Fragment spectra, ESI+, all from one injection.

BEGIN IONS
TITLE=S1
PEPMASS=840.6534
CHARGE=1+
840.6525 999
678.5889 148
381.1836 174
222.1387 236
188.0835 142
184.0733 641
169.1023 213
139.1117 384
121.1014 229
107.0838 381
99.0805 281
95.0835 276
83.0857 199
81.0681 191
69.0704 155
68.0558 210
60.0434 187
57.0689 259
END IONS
Fragments with one fitting formula: 139.1117 C9H15O+, 121.1014 C9H13+, 99.0805 C6H11O+, 83.0857 C6H11+, 69.0704 C5H9+. Eluted at 12.9 min.

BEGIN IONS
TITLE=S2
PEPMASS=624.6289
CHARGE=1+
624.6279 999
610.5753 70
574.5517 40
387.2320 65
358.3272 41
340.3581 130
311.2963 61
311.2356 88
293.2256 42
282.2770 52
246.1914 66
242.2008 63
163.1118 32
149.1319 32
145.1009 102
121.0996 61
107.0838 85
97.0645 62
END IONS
Tentative composition C40H82NO3+. Eluted at 13.0 min.

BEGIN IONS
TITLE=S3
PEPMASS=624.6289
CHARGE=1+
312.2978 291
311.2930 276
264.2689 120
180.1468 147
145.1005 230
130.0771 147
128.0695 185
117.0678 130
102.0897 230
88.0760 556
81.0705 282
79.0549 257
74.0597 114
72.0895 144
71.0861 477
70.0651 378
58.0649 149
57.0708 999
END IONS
Tentative composition C40H82NO3+. This scan alone may not settle the call. Confidence 0.79. Eluted at 12.9 min.
Fragment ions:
  311.2930: C20H39O2+
  264.2689: C18H34N+
  145.1005: C11H13+
  88.0760: C4H10NO+
  81.0705: C6H9+
  79.0549: C6H7+
  74.0597: C3H8NO+
  71.0861: C5H11+
  70.0651: C4H8N+
  58.0649: C3H8N+
  57.0708: C4H9+
Structure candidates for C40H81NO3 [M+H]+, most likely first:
  2-[2-hydroxyethyl(octadecyl)amino]ethyl octadecanoate, CCCCCCCCCCCCCCCCCCN(CCO)CCOC(=O)CCCCCCCCCCCCCCCCC (0.13)
  something else (0.87)

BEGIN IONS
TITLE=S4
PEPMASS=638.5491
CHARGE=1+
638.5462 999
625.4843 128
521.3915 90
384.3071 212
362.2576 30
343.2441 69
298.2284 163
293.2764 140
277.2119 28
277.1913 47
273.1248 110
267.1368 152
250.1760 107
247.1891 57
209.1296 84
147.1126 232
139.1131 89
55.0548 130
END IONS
Fragments with one fitting formula: 147.1126 C6H15N2O2+, 55.0548 C4H7+. Eluted at 12.9 min.

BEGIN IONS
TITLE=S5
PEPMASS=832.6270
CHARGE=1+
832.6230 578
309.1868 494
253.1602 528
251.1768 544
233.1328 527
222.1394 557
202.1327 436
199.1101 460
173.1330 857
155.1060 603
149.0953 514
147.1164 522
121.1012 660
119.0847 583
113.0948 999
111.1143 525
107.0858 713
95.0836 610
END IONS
Fragments with one fitting formula: 173.1330 C13H17+, 147.1164 C11H15+, 121.1012 C9H13+, 119.0847 C9H11+, 107.0858 C8H11+. Eluted at 12.9 min.

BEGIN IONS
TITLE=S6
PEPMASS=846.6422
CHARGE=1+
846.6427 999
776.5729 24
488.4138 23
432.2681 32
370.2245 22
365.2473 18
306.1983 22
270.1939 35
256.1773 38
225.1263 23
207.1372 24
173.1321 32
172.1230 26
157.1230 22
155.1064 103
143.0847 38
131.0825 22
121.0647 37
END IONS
Fragments with one fitting formula: 173.1321 C13H17+, 157.1230 C9H17O2+, 143.0847 C11H11+. Eluted at 12.9 min.

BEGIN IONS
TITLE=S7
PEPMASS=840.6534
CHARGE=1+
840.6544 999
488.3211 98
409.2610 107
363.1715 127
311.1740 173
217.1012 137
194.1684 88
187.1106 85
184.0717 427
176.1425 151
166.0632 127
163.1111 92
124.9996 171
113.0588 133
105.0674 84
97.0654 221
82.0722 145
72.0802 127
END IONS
Fragments with one fitting formula: 97.0654 C6H9O+, 72.0802 C4H10N+. Eluted at 12.9 min.

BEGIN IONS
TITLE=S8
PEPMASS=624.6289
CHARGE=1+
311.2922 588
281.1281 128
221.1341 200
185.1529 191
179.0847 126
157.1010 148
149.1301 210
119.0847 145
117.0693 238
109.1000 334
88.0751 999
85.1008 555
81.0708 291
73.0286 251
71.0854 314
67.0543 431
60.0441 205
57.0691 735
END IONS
Tentative composition C40H82NO3+. Confidence 0.78. Eluted at 12.9 min.
Fragment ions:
  185.1529: C11H21O2+
  119.0847: C9H11+
  117.0693: C9H9+
  85.1008: C6H13+
  73.0286: C3H5O2+
  71.0854: C5H11+
  67.0543: C5H7+
  57.0691: C4H9+

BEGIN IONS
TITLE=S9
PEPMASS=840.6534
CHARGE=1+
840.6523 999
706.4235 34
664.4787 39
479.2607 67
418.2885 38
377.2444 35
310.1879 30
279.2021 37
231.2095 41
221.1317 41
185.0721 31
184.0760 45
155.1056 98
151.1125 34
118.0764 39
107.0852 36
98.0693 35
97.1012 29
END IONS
Fragments with one fitting formula: 151.1125 C10H15O+, 107.0852 C8H11+, 97.1012 C7H13+. Eluted at 12.9 min.

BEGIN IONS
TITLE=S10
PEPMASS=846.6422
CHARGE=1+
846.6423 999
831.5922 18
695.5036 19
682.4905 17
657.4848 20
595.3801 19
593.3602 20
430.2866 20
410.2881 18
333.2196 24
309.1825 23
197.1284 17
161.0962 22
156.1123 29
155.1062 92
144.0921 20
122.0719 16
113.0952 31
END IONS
Unknown. Eluted at 12.9 min.

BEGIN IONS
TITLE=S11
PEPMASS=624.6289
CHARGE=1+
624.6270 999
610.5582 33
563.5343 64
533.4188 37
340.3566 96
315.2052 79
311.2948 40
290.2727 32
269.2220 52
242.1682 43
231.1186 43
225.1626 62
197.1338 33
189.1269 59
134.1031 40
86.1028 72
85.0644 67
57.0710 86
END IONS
Tentative composition C40H82NO3+. Eluted at 12.9 min.

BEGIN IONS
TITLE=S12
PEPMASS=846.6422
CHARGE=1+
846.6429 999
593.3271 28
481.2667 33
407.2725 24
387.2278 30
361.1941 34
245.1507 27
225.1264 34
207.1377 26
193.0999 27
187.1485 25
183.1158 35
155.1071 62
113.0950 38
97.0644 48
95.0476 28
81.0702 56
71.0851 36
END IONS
Fragments with one fitting formula: 155.1071 C9H15O2+, 81.0702 C6H9+, 71.0851 C5H11+. Eluted at 12.9 min.

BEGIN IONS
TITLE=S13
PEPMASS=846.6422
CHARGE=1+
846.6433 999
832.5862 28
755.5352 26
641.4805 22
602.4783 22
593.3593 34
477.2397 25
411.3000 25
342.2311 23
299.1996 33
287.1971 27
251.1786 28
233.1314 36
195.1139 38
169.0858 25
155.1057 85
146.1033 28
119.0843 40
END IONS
No confident match or formula. Eluted at 13.0 min.

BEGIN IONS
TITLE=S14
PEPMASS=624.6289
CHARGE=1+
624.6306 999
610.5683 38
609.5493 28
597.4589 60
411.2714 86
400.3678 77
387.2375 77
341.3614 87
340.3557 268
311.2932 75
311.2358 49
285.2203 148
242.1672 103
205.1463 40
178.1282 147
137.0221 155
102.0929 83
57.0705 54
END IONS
Tentative composition C40H82NO3+. Eluted at 12.9 min.

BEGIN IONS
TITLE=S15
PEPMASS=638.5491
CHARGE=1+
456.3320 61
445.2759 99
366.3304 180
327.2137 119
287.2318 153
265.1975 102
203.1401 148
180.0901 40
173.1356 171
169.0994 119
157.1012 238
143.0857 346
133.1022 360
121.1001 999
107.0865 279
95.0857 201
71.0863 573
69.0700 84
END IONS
Fragments with one fitting formula: 157.1012 C12H13+, 143.0857 C11H11+, 95.0857 C7H11+, 71.0863 C5H11+, 69.0700 C5H9+. Eluted at 12.9 min.

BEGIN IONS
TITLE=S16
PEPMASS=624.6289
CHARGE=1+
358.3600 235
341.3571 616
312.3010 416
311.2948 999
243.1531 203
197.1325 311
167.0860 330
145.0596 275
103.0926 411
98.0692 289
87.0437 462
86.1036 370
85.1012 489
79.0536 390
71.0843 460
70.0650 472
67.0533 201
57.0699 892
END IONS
Tentative composition C40H82NO3+. Eluted at 12.9 min.

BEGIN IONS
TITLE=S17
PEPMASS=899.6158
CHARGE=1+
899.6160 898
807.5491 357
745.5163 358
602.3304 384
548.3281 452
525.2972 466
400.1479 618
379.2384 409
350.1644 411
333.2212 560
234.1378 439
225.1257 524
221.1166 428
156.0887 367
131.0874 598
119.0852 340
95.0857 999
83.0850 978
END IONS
Fragments with one fitting formula: 119.0852 C9H11+, 95.0857 C7H11+, 83.0850 C6H11+. Eluted at 13.0 min.

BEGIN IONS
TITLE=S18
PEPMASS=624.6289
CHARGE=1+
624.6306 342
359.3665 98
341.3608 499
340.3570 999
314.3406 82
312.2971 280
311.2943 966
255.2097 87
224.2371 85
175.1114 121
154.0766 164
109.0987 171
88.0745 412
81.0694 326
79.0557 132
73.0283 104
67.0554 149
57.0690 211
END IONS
Tentatively 2-[2-hydroxyethyl(octadecyl)amino]ethyl octadecanoate, CCCCCCCCCCCCCCCCCCN(CCO)CCOC(=O)CCCCCCCCCCCCCCCCC or a related isomer (C40H81NO3, [M+H]+). Likely class: Fatty Acyls. Confidence 0.65. Eluted at 12.9 min.
Fragment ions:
  624.6306: precursor
  340.3570: C22H46NO+
  314.3406: C20H44NO+
  311.2943: C20H39O2+
  224.2371: C15H30N+
  81.0694: C6H9+
  73.0283: C3H5O2+
  57.0690: C4H9+
Structure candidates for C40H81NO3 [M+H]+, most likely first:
  2-[2-hydroxyethyl(octadecyl)amino]ethyl octadecanoate, CCCCCCCCCCCCCCCCCCN(CCO)CCOC(=O)CCCCCCCCCCCCCCCCC (0.65)
  something else (0.35)

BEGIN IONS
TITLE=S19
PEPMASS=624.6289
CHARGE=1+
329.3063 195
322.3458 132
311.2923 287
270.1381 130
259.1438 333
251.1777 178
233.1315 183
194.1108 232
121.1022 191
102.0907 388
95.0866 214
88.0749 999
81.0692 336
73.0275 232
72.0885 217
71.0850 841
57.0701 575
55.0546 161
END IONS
Tentative composition C40H82NO3+. Confidence 0.84. Eluted at 12.9 min.
Fragment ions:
  329.3063: C20H41O3+
  322.3458: C22H44N+
  81.0692: C6H9+
  73.0275: C3H5O2+
  71.0850: C5H11+
  57.0701: C4H9+
  55.0546: C4H7+

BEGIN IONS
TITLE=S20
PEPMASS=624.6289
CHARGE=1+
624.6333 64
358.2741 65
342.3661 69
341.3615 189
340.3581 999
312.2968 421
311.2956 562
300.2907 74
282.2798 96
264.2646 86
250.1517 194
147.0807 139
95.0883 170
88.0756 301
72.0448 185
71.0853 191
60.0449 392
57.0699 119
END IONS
Tentatively 2-[2-hydroxyethyl(octadecyl)amino]ethyl octadecanoate, CCCCCCCCCCCCCCCCCCN(CCO)CCOC(=O)CCCCCCCCCCCCCCCCC or a related isomer (C40H81NO3, [M+H]+). Likely class: Fatty Acyls. Confidence 0.66. Eluted at 13.0 min.
Fragment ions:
  624.6333: precursor
  340.3581: C22H46NO+
  311.2956: C20H39O2+
  300.2907: C18H38NO2+
  282.2798: C18H36NO+
  88.0756: C4H10NO+
  72.0448: C3H6NO+
  71.0853: C5H11+
  60.0449: C2H6NO+
  57.0699: C4H9+
Structure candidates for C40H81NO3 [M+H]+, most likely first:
  2-[2-hydroxyethyl(octadecyl)amino]ethyl octadecanoate, CCCCCCCCCCCCCCCCCCN(CCO)CCOC(=O)CCCCCCCCCCCCCCCCC (0.66)
  something else (0.34)

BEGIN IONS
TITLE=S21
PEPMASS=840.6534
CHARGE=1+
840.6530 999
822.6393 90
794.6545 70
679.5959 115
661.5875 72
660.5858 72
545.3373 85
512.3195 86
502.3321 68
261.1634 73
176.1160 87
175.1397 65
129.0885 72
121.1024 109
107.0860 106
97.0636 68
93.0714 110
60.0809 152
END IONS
Precursor loses H2O to 822.6393. Fragments with one fitting formula: 107.0860 C8H11+, 60.0809 C3H10N+. Eluted at 12.9 min.

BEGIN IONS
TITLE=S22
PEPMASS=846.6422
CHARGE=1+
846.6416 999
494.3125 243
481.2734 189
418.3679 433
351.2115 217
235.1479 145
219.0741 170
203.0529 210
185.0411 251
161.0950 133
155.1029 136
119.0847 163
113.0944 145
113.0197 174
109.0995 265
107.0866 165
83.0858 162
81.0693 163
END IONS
Fragments with one fitting formula: 119.0847 C9H11+, 83.0858 C6H11+, 81.0693 C6H9+. Eluted at 12.9 min.

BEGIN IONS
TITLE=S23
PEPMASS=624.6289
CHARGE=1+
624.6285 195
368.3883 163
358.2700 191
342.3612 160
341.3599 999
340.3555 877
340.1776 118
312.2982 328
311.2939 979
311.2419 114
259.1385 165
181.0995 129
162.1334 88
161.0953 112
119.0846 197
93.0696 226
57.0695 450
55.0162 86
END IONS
Tentative composition C40H82NO3+. This scan alone may not settle the call. Confidence 0.77. Eluted at 12.9 min.
Fragment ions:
  624.6285: precursor
  368.3883: C24H50NO+
  340.3555: C22H46NO+
  311.2939: C20H39O2+
  119.0846: C9H11+
  93.0696: C7H9+
  57.0695: C4H9+

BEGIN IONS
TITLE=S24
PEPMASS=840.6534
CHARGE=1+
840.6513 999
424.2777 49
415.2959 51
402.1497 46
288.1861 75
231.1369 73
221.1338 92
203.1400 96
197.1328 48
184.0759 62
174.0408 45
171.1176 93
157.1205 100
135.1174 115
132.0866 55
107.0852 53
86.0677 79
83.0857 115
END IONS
Fragments with one fitting formula: 171.1176 C13H15+, 135.1174 C10H15+, 107.0852 C8H11+, 83.0857 C6H11+. Eluted at 12.9 min.

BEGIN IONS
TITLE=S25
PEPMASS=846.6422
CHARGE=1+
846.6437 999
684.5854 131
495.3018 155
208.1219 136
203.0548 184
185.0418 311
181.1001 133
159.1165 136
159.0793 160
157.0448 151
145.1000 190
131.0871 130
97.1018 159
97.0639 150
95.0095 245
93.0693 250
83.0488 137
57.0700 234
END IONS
Fragments with one fitting formula: 159.1165 C12H15+, 97.1018 C7H13+, 93.0693 C7H9+, 57.0700 C4H9+. Eluted at 13.0 min.

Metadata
Species: Tunicata
Acquired on: 6545 Q-TOF LC/MS
Study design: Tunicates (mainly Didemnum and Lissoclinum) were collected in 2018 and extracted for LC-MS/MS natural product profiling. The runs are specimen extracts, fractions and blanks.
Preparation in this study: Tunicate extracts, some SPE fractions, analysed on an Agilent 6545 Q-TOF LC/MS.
Method: Agilent 6545 Q-TOF LC/MS
Material: tunicate
Study: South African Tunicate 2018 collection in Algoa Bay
Keywords: tunicate, Didemnum, lissoclinum, Proteobacteria, Natural Product, South African
